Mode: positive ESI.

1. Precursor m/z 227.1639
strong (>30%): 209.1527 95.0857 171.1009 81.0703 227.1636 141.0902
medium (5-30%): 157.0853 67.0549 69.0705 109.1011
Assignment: Mass differences fit H2O to 209.1527, C4H8 to 171.1009. Fragments with one fitting formula: 109.1011 C8H13+, 95.0857 C7H11+, 81.0703 C6H9+, 69.0705 C5H9+, 67.0549 C5H7+. Formula: undetermined. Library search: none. Observed at 2731 s.

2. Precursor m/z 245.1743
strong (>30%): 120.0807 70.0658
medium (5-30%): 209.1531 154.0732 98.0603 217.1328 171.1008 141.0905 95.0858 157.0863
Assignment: Mass differences fit 2 H2O to 209.1531. Fragments with one fitting formula: 157.0863 C8H13O3+, 120.0807 C8H10N+, 95.0858 C7H11+, 70.0658 C4H8N+. Possible markers: 120.0807 (phenylalanine immonium), 70.0658 (proline immonium). Formula: undetermined. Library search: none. Observed at 2769 s.

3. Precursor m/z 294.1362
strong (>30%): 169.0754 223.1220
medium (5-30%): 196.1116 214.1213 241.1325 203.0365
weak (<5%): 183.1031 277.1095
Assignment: Formula: undetermined. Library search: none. Observed at 2973 s.

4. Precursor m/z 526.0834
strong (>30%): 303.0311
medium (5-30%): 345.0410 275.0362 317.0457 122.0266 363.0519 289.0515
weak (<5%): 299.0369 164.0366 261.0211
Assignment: Best ion formula, uncertain: C22H24NO10S2+. Observed at 2941 s.
Peaks: 122.0266 C3H8NO2S+; 275.0362 C14H11O4S+; 289.0515 C15H13O4S+; 299.0369 C16H11O4S+; 303.0311 C15H11O5S+

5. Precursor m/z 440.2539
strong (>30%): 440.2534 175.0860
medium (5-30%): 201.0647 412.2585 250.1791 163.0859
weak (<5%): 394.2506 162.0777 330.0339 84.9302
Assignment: Best ion formula, uncertain: C25H34N3O4+. This scan alone may not settle the call. Observed at 2959 s.
Peaks: 163.0859 C9H11N2O+; 175.0860 C10H11N2O+; 201.0647 C11H9N2O2+; 250.1791 C15H24NO2+; 412.2585 C24H34N3O3+ (CO lost); 440.2534 precursor

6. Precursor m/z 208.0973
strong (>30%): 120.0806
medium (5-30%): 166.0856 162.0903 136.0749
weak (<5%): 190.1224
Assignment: Tentatively N-acetylphenylalanine, CC(=O)NC(Cc1ccccc1)C(=O)O (C11H13NO3, [M+H]+). Observed at 2910 s.
Possible structures for C11H13NO3 [M+H]+ (probability): 61% N-acetylphenylalanine, CC(=O)NC(Cc1ccccc1)C(=O)O; 39% something else
Peaks: 120.0806 C8H10N+ (C3H4O3 lost); 136.0749 C8H10NO+ (C3H4O2 lost); 162.0903 C10H12NO+ (CH2O2 lost); 166.0856 C9H12NO2+ (C2H2O lost)

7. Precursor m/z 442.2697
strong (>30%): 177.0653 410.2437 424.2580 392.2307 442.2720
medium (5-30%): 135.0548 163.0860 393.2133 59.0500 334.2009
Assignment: Best ion formula, uncertain: C25H36N3O4+. Observed at 2760 s.
Peaks: 59.0500 C3H7O+; 135.0548 C7H7N2O+; 163.0860 C9H11N2O+; 177.0653 C9H9N2O2+; 334.2009 C19H28NO4+; 392.2307 C24H30N3O2+ (CH6O2 lost); 410.2437 C24H32N3O3+ (CH4O lost); 424.2580 C25H34N3O3+ (H2O lost); 442.2720 precursor

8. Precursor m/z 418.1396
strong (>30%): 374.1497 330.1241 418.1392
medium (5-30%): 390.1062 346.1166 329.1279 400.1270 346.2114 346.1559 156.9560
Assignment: C23H20N3O5+; most likely C23H19N3O5 as [M+H]+. No structure assigned. Likely class: Camptothecins. Observed at 2787 s.
Possible structures for C23H19N3O5 [M+H]+ (probability): 6% CCC1(O)C(=O)OCc2c1cc1n(c2=O)Cc2c-1nc1cc(C)c(N)c3c1c2C=CO3; 5% CCC1(O)C(=O)OCc2c1cc1n(c2=O)Cc2c-1nc1ccccc1c2C=CC(N)=O; 4% CCC1(O)C(=O)OCc2c1cc1n(c2=O)Cc2cc3cc(C=CC(N)=O)ccc3nc2-1; 3% CCC1(O)C(=O)OCc2c1cc1n(c2=O)Cc2cc3c(C=CC(N)=O)cccc3nc2-1; 82% something else
Peaks: 329.1279 C21H17N2O2+ (C2H3NO3 lost); 346.1166 C20H16N3O3+ (C3H4O2 lost); 346.1559 C21H20N3O2+ (C2O3 lost); 374.1497 C22H20N3O3+ (CO2 lost); 390.1062 C21H16N3O5+ (C2H4 lost); 400.1270 C23H18N3O4+ (H2O lost); 418.1392 precursor

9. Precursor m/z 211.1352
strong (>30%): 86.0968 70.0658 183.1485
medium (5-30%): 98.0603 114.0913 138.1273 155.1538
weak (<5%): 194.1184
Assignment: Formula: undetermined. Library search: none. Observed at 2722 s.

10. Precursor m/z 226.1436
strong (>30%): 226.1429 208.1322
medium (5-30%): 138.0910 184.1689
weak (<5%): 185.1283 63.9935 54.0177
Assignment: C12H20NO3+; most likely C12H19NO3 as [M+H]+. No structure assigned. Observed at 2896 s.
Peaks: 63.9935 C4O+•; 138.0910 C8H12NO+ (C4H8O2 lost); 208.1322 C12H18NO2+ (H2O lost); 226.1429 precursor

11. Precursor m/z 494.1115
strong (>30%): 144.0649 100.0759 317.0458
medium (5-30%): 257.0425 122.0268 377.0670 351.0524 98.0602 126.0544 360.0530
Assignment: C22H24NO10S+; most likely C22H23NO10S as [M+H]+. No structure assigned. Observed at 2718 s.
Peaks: 98.0602 C5H8NO+; 100.0759 C5H10NO+; 122.0268 C3H8NO2S+; 126.0544 C6H8NO2+; 144.0649 C6H10NO3+; 317.0458 C16H13O5S+; 351.0524 C16H15O7S+; 360.0530 C17H14NO6S+

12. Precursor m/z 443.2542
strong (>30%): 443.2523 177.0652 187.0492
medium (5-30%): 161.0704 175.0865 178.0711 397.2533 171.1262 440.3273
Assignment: Formula candidates: C25H35N2O5+, score 0.38. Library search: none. Observed at 2905 s.

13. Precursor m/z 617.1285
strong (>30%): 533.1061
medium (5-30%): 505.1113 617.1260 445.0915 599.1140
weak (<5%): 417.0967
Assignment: Best ion formula, uncertain: C32H25O13+. Another ion of the same compound would help confirm this. Observed at 2895 s.
Peaks: 417.0967 C24H17O7+; 445.0915 C25H17O8+; 505.1113 C27H21O10+; 533.1061 C28H21O11+ (C4H4O2 lost); 599.1140 C32H23O12+ (H2O lost); 617.1260 precursor

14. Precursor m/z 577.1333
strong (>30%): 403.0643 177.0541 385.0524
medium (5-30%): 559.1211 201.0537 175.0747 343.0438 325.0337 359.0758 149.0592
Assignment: C30H25O12+; most likely C30H24O12 as [M+H]+. No structure assigned. Observed at 2978 s.
Peaks: 149.0592 C9H9O2+; 175.0747 C11H11O2+; 177.0541 C10H9O3+; 201.0537 C12H9O3+; 325.0337 C17H9O7+; 343.0438 C17H11O8+; 359.0758 C18H15O8+; 385.0524 C19H13O9+; 403.0643 C19H15O10+; 559.1211 C30H23O11+ (H2O lost)

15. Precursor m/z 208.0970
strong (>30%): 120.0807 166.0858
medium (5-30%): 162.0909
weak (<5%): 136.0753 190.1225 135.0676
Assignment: Tentatively N-acetylphenylalanine, CC(=O)NC(Cc1ccccc1)C(=O)O (C11H13NO3, [M+H]+). Likely class: Carboxylic acids and derivatives. Observed at 2788 s.
Possible structures for C11H13NO3 [M+H]+ (probability): 61% N-acetylphenylalanine, CC(=O)NC(Cc1ccccc1)C(=O)O; 39% something else
Peaks: 120.0807 C8H10N+ (C3H4O3 lost); 136.0753 C8H10NO+ (C3H4O2 lost); 162.0909 C10H12NO+ (CH2O2 lost); 166.0858 C9H12NO2+ (C2H2O lost)

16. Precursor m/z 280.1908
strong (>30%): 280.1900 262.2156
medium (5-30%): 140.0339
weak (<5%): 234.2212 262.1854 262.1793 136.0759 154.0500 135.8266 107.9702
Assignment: Best ion formula, uncertain: C16H26NO3+. Observed at 2934 s.

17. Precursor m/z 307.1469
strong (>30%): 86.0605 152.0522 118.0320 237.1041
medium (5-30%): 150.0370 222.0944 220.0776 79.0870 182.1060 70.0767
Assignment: Formula candidates: C16H23N2O2S+, score 0.56. If right, neutral C16H22N2O2S, [M+H]+. Under C16H23N2O2S+: fragments: 237.1041 C12H17N2OS+, 222.0944 C12H16NOS+, 220.0776 C12H14NOS+, 152.0522 C8H10NS+, 150.0370 C8H8NS+, 118.0320 C4H8NOS+, 86.0605 C4H8NO+. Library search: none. Observed at 2977 s.

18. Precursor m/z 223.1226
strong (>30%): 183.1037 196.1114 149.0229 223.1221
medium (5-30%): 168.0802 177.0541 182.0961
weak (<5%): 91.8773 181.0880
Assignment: C15H15N2+; most likely C15H14N2 as [M+H]+. No structure assigned. Observed at 2966 s.
Possible structures for C15H14N2 [M+H]+ (probability): 11% N#CCc1c2n(c3ccccc13)CCC1CC21; 89% something else
Peaks: 168.0802 C12H10N+ (C3H5N lost); 182.0961 C13H12N+ (C2H3N lost); 183.1037 C13H13N+•; 196.1114 C14H14N+ (HCN lost); 223.1221 precursor

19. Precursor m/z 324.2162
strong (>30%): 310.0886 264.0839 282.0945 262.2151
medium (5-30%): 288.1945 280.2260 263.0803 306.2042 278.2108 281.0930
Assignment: C18H30NO4+; most likely C18H29NO4 as [M+H]+. No structure assigned. Some main peaks are unassigned, so the spectrum may be mixed. Observed at 2942 s.

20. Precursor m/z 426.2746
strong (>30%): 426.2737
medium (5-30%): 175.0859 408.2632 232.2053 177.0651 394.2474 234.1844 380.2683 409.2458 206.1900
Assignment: Best ion formula, uncertain: C25H36N3O3+. This scan alone may not settle the call. Observed at 2967 s.
Peaks: 175.0859 C10H11N2O+; 177.0651 C9H9N2O2+; 206.1900 C14H24N+; 232.2053 C16H26N+; 234.1844 C15H24NO+; 380.2683 C24H34N3O+ (CH2O2 lost); 394.2474 C24H32N3O2+ (CH4O lost); 408.2632 C25H34N3O2+ (H2O lost); 409.2458 C25H33N2O3+ (NH3 lost); 426.2737 precursor

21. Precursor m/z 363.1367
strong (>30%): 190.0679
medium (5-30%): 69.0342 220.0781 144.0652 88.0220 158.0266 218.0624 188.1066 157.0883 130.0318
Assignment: C18H23N2O4S+; most likely C18H22N2O4S as [M+H]+. No structure assigned. Observed at 2779 s.
Peaks: 69.0342 C4H5O+; 88.0220 C3H6NS+; 130.0318 C5H8NOS+; 144.0652 C6H10NO3+; 158.0266 C6H8NO2S+; 188.1066 C12H14NO+; 190.0679 C11H12NS+; 218.0624 C12H12NOS+; 220.0781 C12H14NOS+

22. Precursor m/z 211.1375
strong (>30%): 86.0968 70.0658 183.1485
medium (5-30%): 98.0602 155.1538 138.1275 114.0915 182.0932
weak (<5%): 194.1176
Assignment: Fragments with one fitting formula: 138.1275 C9H16N+. Formula: undetermined. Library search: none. Observed at 2925 s.

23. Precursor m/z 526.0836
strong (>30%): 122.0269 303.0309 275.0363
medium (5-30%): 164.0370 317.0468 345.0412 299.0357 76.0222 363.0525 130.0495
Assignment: Best ion formula, uncertain: C22H24NO10S2+. Observed at 2855 s.
Peaks: 76.0222 C2H6NS+; 122.0269 C3H8NO2S+; 130.0495 C5H8NO3+; 164.0370 C5H10NO3S+; 275.0363 C14H11O4S+; 299.0357 C16H11O4S+; 303.0309 C15H11O5S+; 317.0468 C16H13O5S+; 363.0525 C17H15O7S+

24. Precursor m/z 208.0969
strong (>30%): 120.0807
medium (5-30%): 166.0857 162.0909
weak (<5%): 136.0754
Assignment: Tentatively N-acetylphenylalanine, CC(=O)NC(Cc1ccccc1)C(=O)O (C11H13NO3, [M+H]+). Likely class: Carboxylic acids and derivatives. Observed at 2848 s.
Possible structures for C11H13NO3 [M+H]+ (probability): 61% N-acetylphenylalanine, CC(=O)NC(Cc1ccccc1)C(=O)O; 39% something else
Peaks: 120.0807 C8H10N+ (C3H4O3 lost); 136.0754 C8H10NO+ (C3H4O2 lost); 162.0909 C10H12NO+ (CH2O2 lost); 166.0857 C9H12NO2+ (C2H2O lost)

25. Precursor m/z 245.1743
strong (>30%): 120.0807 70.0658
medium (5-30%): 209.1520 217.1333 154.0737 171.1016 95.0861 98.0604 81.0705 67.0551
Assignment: Mass differences fit 2 H2O to 209.1520. Fragments with one fitting formula: 171.1016 C9H15O3+, 120.0807 C8H10N+, 95.0861 C7H11+, 81.0705 C6H9+, 70.0658 C4H8N+, 67.0551 C5H7+. Possible markers: 120.0807 (phenylalanine immonium), 70.0658 (proline immonium). Formula: undetermined. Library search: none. Observed at 2798 s.

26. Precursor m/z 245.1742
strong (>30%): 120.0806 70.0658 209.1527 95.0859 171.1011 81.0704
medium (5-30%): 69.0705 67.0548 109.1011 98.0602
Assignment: Mass differences fit 2 H2O to 209.1527. Fragments with one fitting formula: 120.0806 C8H10N+, 109.1011 C8H13+, 95.0859 C7H11+, 81.0704 C6H9+, 70.0658 C4H8N+, 69.0705 C5H9+, 67.0548 C5H7+. Possible markers: 120.0806 (phenylalanine immonium), 70.0658 (proline immonium). Formula: undetermined. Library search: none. Observed at 2729 s.

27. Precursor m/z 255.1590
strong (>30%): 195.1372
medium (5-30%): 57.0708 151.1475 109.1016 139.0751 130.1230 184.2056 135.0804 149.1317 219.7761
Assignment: C14H23O4+; most likely C14H22O4 as [M+H]+. No structure assigned. Observed at 2918 s.
Peaks: 57.0708 C4H9+; 109.1016 C8H13+; 135.0804 C9H11O+; 139.0751 C8H11O2+; 149.1317 C11H17+; 151.1475 C11H19+; 195.1372 C12H19O2+ (C2H4O2 lost)

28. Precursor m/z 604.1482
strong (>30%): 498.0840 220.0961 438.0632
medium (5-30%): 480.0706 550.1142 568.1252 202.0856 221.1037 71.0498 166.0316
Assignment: Mass differences fit 2 H2O to 568.1252, 3 H2O to 550.1142. Fragments with one fitting formula: 71.0498 C4H7O+. Formula candidates: C28H30NO12S+, score 0.23. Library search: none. Observed at 2712 s.

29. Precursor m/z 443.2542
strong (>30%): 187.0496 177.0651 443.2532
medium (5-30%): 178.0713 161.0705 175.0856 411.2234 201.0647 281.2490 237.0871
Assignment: Formula candidates: C25H35N2O5+, score 0.44. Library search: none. Observed at 2927 s.

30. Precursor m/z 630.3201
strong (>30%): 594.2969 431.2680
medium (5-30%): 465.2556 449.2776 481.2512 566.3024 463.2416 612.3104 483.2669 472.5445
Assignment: Best ion formula, uncertain: C33H48N3O7S+. Observed at 2883 s.
Peaks: 431.2680 C28H35N2O2+; 449.2776 C28H37N2O3+; 481.2512 C28H37N2O3S+; 483.2669 C28H39N2O3S+; 566.3024 C32H44N3O4S+ (CH2O2 + H2O lost); 594.2969 C33H44N3O5S+ (2 H2O lost); 612.3104 C33H46N3O6S+ (H2O lost)

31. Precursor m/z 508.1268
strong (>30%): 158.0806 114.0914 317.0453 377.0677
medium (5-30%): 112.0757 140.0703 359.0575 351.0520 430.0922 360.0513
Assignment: Formula candidates: C23H26NO10S+, score 0.73. Under C23H26NO10S+: fragments: 377.0677 C18H17O7S+, 359.0575 C18H15O6S+, 351.0520 C16H15O7S+, 317.0453 C16H13O5S+, 158.0806 C7H12NO3+, 140.0703 C7H10NO2+, 114.0914 C6H12NO+, 112.0757 C6H10NO+. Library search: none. Observed at 2965 s.

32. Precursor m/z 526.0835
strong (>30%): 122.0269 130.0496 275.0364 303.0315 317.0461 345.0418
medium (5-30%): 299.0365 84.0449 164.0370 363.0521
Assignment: Best ion formula, uncertain: C22H24NO10S2+. Observed at 2795 s.
Peaks: 84.0449 C4H6NO+; 122.0269 C3H8NO2S+; 130.0496 C5H8NO3+; 164.0370 C5H10NO3S+; 275.0364 C14H11O4S+; 299.0365 C16H11O4S+; 303.0315 C15H11O5S+; 345.0418 C17H13O6S+

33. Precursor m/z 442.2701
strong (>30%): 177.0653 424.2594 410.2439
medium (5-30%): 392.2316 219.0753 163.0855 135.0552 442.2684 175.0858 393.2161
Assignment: Best ion formula, uncertain: C25H36N3O4+. Observed at 2797 s.
Peaks: 135.0552 C7H7N2O+; 163.0855 C9H11N2O+; 175.0858 C10H11N2O+; 177.0653 C9H9N2O2+; 219.0753 C11H11N2O3+; 392.2316 C24H30N3O2+ (CH6O2 lost); 393.2161 C24H29N2O3+ (CH7NO lost); 410.2439 C24H32N3O3+ (CH4O lost); 424.2594 C25H34N3O3+ (H2O lost); 442.2684 precursor

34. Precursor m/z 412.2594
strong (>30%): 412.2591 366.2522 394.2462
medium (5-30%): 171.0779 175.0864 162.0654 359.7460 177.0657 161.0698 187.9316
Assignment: Mass differences fit H2O to 394.2462, CH2O2 to 366.2522. Formula candidates: C24H34N3O3+, score 0.93. If right, neutral C24H33N3O3, [M+H]+. Under C24H34N3O3+: fragment formulas: 394.2462 C24H32N3O2+, 366.2522 C23H32N3O+, 177.0657 C9H9N2O2+, 175.0864 C10H11N2O+, 162.0654 C8H8N3O+, 161.0698 C9H9N2O+. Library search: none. Observed at 2810 s.

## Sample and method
Sample origin: Streptomyces coelicolor
MS platform: Diones UltiMate 3000
Preparation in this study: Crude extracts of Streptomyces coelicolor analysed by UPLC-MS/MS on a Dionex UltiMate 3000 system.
Title: Streptomyces data August 2019
Keywords: Streptomyces
